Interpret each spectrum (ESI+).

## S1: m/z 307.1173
peak_list = [(307.1171,100,"C16H19O6+ precursor"),(289.1067,70,"C16H17O5+ (H2O lost)"),(162.0624,11),(178.9643,7),(205.0448,7),(159.9724,7),(201.0179,7),(184.9885,6),(247.0957,6,"C14H15O4+ (C2H4O2 lost)"),(159.0646,6,"C7H11O4+"),(229.0889,5),(248.1234,3),(288.0096,2)]
-> Ion formula probably C16H19O6+. Retention time: 7.4 min.

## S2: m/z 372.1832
peak_list = [(228.0689,100,"C10H14NO3S+"),(354.1725,40,"C18H28NO4S+ (H2O lost)"),(215.1426,29,"C15H19O+"),(109.0656,27,"C7H9O+"),(212.0730,22,"C10H14NO2S+"),(95.0853,19,"C7H11+"),(107.0858,15,"C8H11+"),(189.1283,15),(197.1324,14,"C15H17+"),(187.1472,14,"C14H19+"),(132.0109,13,"C4H6NO2S+"),(336.1624,12,"C18H26NO3S+ (2 H2O lost)"),(174.0211,11,"C6H8NO3S+"),(109.1011,10,"C8H13+"),(125.0948,10),(210.0591,10),(171.1157,8,"C13H15+"),(88.0379,7),(173.1298,7),(139.0219,7,"C7H7OS+"),(318.1500,6),(122.0268,6,"C3H8NO2S+")]
-> Likely formula C18H29NO5S ([M+H]+, ion C18H30NO5S+). Retention time: 4.4 min.

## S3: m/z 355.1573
peak_list = [(109.0642,100,"C7H9O+"),(229.0512,70),(215.1418,56,"C15H19O+"),(107.0851,41,"C8H11+"),(119.0837,30),(213.0572,28,"C10H13O3S+"),(132.9952,28,"C4H5O3S+"),(231.0664,28),(135.0788,27),(157.0303,27),(107.0489,27,"C7H7O+"),(81.0710,26),(189.1268,25,"C13H17O+"),(161.1317,24,"C12H17+"),(337.1484,23),(127.0744,22,"C7H11O2+"),(133.1010,20,"C10H13+"),(355.1529,16,"C18H27O5S+ precursor"),(148.1205,15),(255.1203,14,"C17H19S+"),(265.0877,14,"C14H17O3S+ (C4H10O2 lost)"),(123.1166,14,"C9H15+")]
-> Likely formula C18H26O5S ([M+H]+, ion C18H27O5S+). This scan alone may not settle the call. Retention time: 6.1 min.
Chance of each structure for C18H26O5S [M+H]+: 19-nortestosterone sulfate, CC12CCC3C4CCC(=O)C=C4CCC3C1CCC2OS(=O)(=O)O: 0.16 | not listed: 0.84

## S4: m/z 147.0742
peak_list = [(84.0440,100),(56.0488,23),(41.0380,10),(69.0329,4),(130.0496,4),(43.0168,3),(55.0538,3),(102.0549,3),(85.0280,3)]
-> Fragments with one fitting formula: 84.0440 C4H6NO+, 56.0488 C3H6N+, 41.0380 C3H5+. Retention time: 1.6 min.

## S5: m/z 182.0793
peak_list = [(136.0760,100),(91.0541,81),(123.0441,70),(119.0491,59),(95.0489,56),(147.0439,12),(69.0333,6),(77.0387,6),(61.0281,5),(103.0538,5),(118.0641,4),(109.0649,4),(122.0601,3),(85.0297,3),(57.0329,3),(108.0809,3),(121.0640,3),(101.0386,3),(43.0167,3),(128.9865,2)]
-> Fragments with one fitting formula: 123.0441 C7H7O2+, 95.0489 C6H7O+, 91.0541 C7H7+, 77.0387 C6H5+, 69.0333 C4H5O+, 61.0281 C2H5O2+. Retention time: 1.7 min.

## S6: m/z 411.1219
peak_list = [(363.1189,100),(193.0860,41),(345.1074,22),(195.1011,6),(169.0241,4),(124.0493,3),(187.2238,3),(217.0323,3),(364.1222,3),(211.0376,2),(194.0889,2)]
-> Precursor loses CH4S to 363.1189. Ranked ion formulas (unconfirmed): C18H23N2O7S+ (score 0.51, explains 85%). The first would be C18H22N2O7S as [M+H]+. Assuming C18H23N2O7S+: fragments: 363.1189 C17H19N2O7+, 345.1074 C17H17N2O6+, 195.1011 C11H15O3+, 193.0860 C11H13O3+, 169.0241 C6H5N2O4+. Retention time: 8.2 min.

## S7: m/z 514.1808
peak_list = [(514.1808,100,"C25H28N3O9+ precursor"),(320.0862,99,"C14H14N3O6+"),(302.0771,14,"C14H12N3O5+"),(132.0437,12,"C8H6NO+"),(195.1003,12,"C11H15O3+"),(365.1339,7,"C17H21N2O7+"),(409.9873,4),(484.5426,3),(171.0410,2),(384.0528,2)]
-> Ion formula probably C25H28N3O9+. Another ion of the same compound would help confirm this. Retention time: 5.8 min.

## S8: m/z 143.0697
peak_list = [(41.0380,100,"C3H5+"),(60.9856,68),(69.0332,59,"C4H5O+ (C3H6O2 lost)"),(43.0175,50,"C2H3O+"),(97.0286,37,"C5H5O2+ (C2H6O lost)"),(55.0174,30,"C3H3O+ (C4H8O2 lost)"),(68.9960,24,"C3HO2+ (C4H10O lost)"),(53.0382,13,"C4H5+ (C3H6O3 lost)"),(71.0109,13),(115.0532,13),(56.9414,13),(113.0230,12,"C5H5O3+ (C2H6 lost)"),(42.0455,12),(85.0288,9,"C4H5O2+ (C3H6O lost)"),(79.0540,9,"C6H7+ (CH2O2 + H2O lost)"),(59.0118,9,"C2H3O2+ (C5H8O lost)"),(96.0198,8),(96.0568,8),(97.0659,8),(83.0102,7),(51.0209,7),(59.0472,6)]
-> Likely formula C7H10O3 ([M+H]+, ion C7H11O3+). Retention time: 6.4 min.

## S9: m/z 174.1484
peak_list = [(72.0807,100,"C4H10N+"),(58.0642,65,"C3H8N+"),(43.0538,64,"C3H7+"),(70.0647,38,"C4H8N+"),(114.1290,38),(71.0729,36),(56.0491,34,"C3H6N+"),(57.0575,34),(46.9872,23),(41.0384,23,"C3H5+"),(51.9397,22),(94.0633,22),(62.9818,21),(84.0810,16,"C5H10N+ (C4H10O2 lost)"),(74.9332,15),(44.0493,15,"C2H6N+"),(56.9336,9),(66.9478,9),(42.0337,8,"C2H4N+"),(56.9416,5),(74.9574,2),(59.0653,2)]
-> Likely formula C9H19NO2 ([M+H]+, ion C9H20NO2+). Retention time: 3.3 min.

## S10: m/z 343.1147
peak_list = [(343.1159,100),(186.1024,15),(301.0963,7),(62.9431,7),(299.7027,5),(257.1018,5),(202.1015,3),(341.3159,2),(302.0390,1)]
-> The ion is C17H20NaO6+. Another ion of the same compound would help confirm this. Retention time: 6.8 min.

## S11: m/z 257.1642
peak_list = [(167.0718,100,"C12H9N+•"),(154.0645,62,"C11H8N+"),(168.0799,58,"C12H10N+ (C4H11NO lost)"),(192.0801,48),(165.0696,35,"C13H9+ (C3H12N2O lost)"),(169.0880,21,"C12H11N+•"),(193.0872,20,"C14H11N+•"),(115.0563,18),(141.0682,18),(156.0805,18,"C11H10N+"),(182.0963,17,"C13H12N+ (C3H9NO lost)"),(129.0687,16,"C10H9+"),(128.0596,16),(77.0370,16),(130.0656,16,"C9H8N+"),(170.0818,16),(166.0771,14,"C13H10+•"),(95.0726,12),(170.0958,11,"C12H12N+ (C4H9NO lost)"),(180.9203,11),(72.0810,10,"C4H10N+"),(153.0704,9,"C12H9+")]
-> Likely formula C16H20N2O ([M+H]+, ion C16H21N2O+). This scan alone may not settle the call. Retention time: 3.8 min.
Chance of each structure for C16H20N2O [M+H]+: Chanoclavine-I, CNC1Cc2c[nH]c3cccc(c23)C1C=C(C)CO: 0.32 | Paliclavine, C=C(C)C(O)C1c2cccc3[nH]cc(c23)CC1NC: 0.16 | CN1CC(C)(O)CC2c3cccc4[nH]cc(c34)CC21: 0.08 | not listed: 0.44

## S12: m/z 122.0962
peak_list = [(122.0971,100,"C8H12N+ precursor"),(79.0544,67,"C6H7+ (C2H5N lost)"),(107.0729,19,"C7H9N+•"),(51.0231,15,"C4H3+ (C4H9N lost)"),(53.0376,14,"C4H5+ (C4H7N lost)"),(95.0585,8),(91.0523,8),(55.9341,7),(120.0787,7),(81.0694,5,"C6H9+ (C2H3N lost)"),(74.9840,4),(106.0625,3),(77.0387,3),(93.0796,2),(79.0873,1)]
-> Likely formula C8H11N ([M+H]+, ion C8H12N+). Class: Pyridines and derivatives. This scan alone may not settle the call. Retention time: 7.9 min.
Chance of each structure for C8H11N [M+H]+: 2,4,6-Trimethylpyridine, Cc1cc(C)nc(C)c1: 0.26 | 2,3,6-trimethylpyridine, Cc1ccc(C)c(C)n1: 0.06 | 2,3,5-Trimethylpyridine, Cc1cnc(C)c(C)c1: 0.04 | not listed: 0.64

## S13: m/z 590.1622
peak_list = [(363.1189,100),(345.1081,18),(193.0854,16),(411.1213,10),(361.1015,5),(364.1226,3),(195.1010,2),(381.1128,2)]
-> Ranked ion formulas (unconfirmed): C26H28N3O13+ (score 0.09, explains 96%). Retention time: 8.2 min.

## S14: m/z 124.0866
peak_list = [(42.0334,100,"C2H4N+ (C4H6N2 lost)"),(55.9337,21),(42.2711,5),(42.3391,4),(42.0630,3)]
-> Likely formula C6H9N3 ([M+H]+, ion C6H10N3+). Retention time: 7.0 min.
Chance of each structure for C6H9N3 [M+H]+: benzene-1,3,5-triamine, Nc1cc(N)cc(N)c1: 0.33 | 3,3'-Iminobispropanenitrile, N#CCCNCCC#N: 0.09 | benzene-1,2,4-triamine, Nc1ccc(N)c(N)c1: 0.06 | 2-amino-4,6-dimethylpyrimidine, Cc1cc(C)nc(N)n1: 0.04 | not listed: 0.48

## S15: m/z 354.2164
peak_list = [(294.1599,100,"C18H20N3O+ (C3H8O lost)"),(354.2169,85,"C21H28N3O2+ precursor"),(223.1213,13),(330.9511,8),(208.0739,7),(128.0677,6),(263.1259,6),(251.1185,6,"C16H15N2O+"),(293.9585,5),(268.1448,5,"C16H18N3O+ (C5H10O lost)"),(270.9126,3),(182.0792,2),(80.8979,2),(294.3311,2),(294.2529,2),(293.3000,2)]
-> Likely formula C21H27N3O2 ([M+H]+, ion C21H28N3O2+). Class: Ergoline and derivatives. This scan alone may not settle the call. Retention time: 5.6 min.
Chance of each structure for C21H27N3O2 [M+H]+: CC(C)C(CO)NC(=O)C1C=C2c3cccc4[nH]cc(c34)CC2N(C)C1 (in silico): 0.12 | not listed: 0.88

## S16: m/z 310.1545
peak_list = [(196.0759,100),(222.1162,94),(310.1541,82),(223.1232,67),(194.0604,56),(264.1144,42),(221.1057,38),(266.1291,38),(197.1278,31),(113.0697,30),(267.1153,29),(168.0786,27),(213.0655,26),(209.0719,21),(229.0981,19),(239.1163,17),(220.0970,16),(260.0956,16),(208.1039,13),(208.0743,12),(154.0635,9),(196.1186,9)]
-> Likely formula C18H19N3O2 ([M+H]+, ion C18H20N3O2+). Retention time: 3.7 min.

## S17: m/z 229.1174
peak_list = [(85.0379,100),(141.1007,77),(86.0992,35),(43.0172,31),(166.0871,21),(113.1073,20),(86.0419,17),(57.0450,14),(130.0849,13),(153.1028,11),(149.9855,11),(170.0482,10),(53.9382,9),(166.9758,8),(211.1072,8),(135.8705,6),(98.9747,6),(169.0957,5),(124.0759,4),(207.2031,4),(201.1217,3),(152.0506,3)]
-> The ion is C10H17N2O4+. This scan alone may not settle the call. Retention time: 3.1 min.

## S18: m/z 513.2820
peak_list = [(151.0727,100,"C7H12NaO2+"),(495.2721,54,"C28H40NaO6+ (H2O lost)"),(513.2802,38,"C28H42NaO7+ precursor"),(223.1316,11,"C13H19O3+"),(411.2473,11),(139.0718,10,"C6H12NaO2+"),(99.9849,7),(251.1227,7),(449.2640,6,"C27H38NaO4+ (CH2O2 + H2O lost)"),(152.0762,6),(224.1338,5),(221.1122,5),(492.5719,4),(282.1132,4),(497.2607,4),(496.0439,3),(499.2078,3),(263.1036,3),(495.4148,3),(437.2268,3),(419.2148,2),(511.3214,2)]
-> Ion formula probably C28H42NaO7+. Retention time: 7.3 min.

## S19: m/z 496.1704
peak_list = [(478.1606,100,"C25H24N3O7+ (H2O lost)"),(193.0858,84,"C11H13O3+"),(286.0832,67,"C16H14O5+•"),(345.1070,67,"C17H17N2O6+"),(260.0914,66,"C14H14NO4+"),(169.0244,47,"C6H5N2O4+"),(450.1631,38,"C24H24N3O6+ (CH2O2 lost)"),(134.0560,38,"C3H8N3O3+"),(402.7034,37),(195.0950,37),(300.0860,36,"C16H14NO5+"),(480.7647,31),(416.1542,29),(267.2442,27),(357.0308,25),(250.1085,25,"C16H14N2O+•"),(244.0905,22),(367.0478,20),(258.0840,18,"C10H14N2O6+•"),(190.0498,15,"C10H8NO3+"),(317.1113,14,"C16H17N2O5+"),(425.5167,13)]
-> Ion formula probably C25H26N3O8+. Retention time: 5.9 min.

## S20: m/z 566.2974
peak_list = [(286.1543,100,"C16H20N3O2+"),(258.1604,79,"C15H20N3O+"),(281.1488,42,"C14H21N2O4+"),(385.2196,33,"C18H31N3O6+•"),(566.2984,32,"C30H40N5O6+ precursor"),(241.1321,19),(380.2173,12,"C19H30N3O5+"),(72.0807,11,"C4H10N+"),(287.1396,11,"C16H19N2O3+"),(521.2750,10,"C29H37N4O5+ (CH3NO lost)"),(269.1296,10),(401.9597,7),(340.2021,6,"C20H26N3O2+"),(187.0860,6,"C11H11N2O+"),(159.0886,5),(317.1811,5,"C13H25N4O5+"),(182.0778,5),(368.1968,5,"C21H26N3O3+"),(186.1259,5),(433.2136,4),(199.1438,4,"C10H19N2O2+"),(235.1455,4)]
-> Tentatively Psegynamide C, CC(C)C(NC(=O)C(N)Cc1c[nH]c2ccccc12)C(=O)NC(C(=O)NC(Cc1ccc(O)cc1)C(=O)O)C(C)C or a related isomer (C30H39N5O6, [M+H]+). Class: Polypeptides. Retention time: 6.1 min.
Chance of each structure for C30H39N5O6 [M+H]+: Psegynamide C, CC(C)C(NC(=O)C(N)Cc1c[nH]c2ccccc12)C(=O)NC(C(=O)NC(Cc1ccc(O)cc1)C(=O)O)C(C)C: 0.35 | not listed: 0.65

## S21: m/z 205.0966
peak_list = [(118.0644,100,"C8H8N+ (C3H5NO2 lost)"),(146.0594,89,"C9H8NO+ (C2H5NO lost)"),(144.0803,41,"C10H10N+ (CH3NO2 lost)"),(159.0902,25),(188.0692,19),(154.9756,16),(91.0536,13,"C7H7+"),(124.9626,12),(130.0642,10,"C9H8N+ indolylmethyl (quinolinium)"),(133.0789,10),(142.0650,10,"C10H8N+ (CH5NO2 lost)"),(74.0238,10,"C2H4NO2+"),(76.9986,9),(117.0557,9),(117.0679,7),(101.9404,6),(138.9770,5),(43.0169,5,"C2H3O+"),(132.0786,5),(88.1018,4),(127.0541,4,"C10H7+ (CH6N2O2 lost)"),(143.0733,4)]
-> [M+H]+ of C11H12N2O2, probably Tryptophan, NC(Cc1c[nH]c2ccccc12)C(=O)O. Class: Indoles and derivatives. This scan alone may not settle the call. Retention time: 2.9 min.
Chance of each structure for C11H12N2O2 [M+H]+: Tryptophan, NC(Cc1c[nH]c2ccccc12)C(=O)O: 0.76 | not listed: 0.24

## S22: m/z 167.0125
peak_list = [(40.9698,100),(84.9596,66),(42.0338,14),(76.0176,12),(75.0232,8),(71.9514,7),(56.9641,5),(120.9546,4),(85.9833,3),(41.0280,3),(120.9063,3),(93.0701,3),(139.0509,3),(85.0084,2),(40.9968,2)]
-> Reads as inorganic or metal-containing ion. Retention time: 4.7 min.

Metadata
Organism: Aspergillus section Flavi
Instrument: Agilent Quadrupole Time-of-Flight LC/MS
Medium: Czapek yeast agar (CYA)
Material: agar culture plugs
Extract: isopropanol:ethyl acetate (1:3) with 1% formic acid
Time: 7 days
Dataset: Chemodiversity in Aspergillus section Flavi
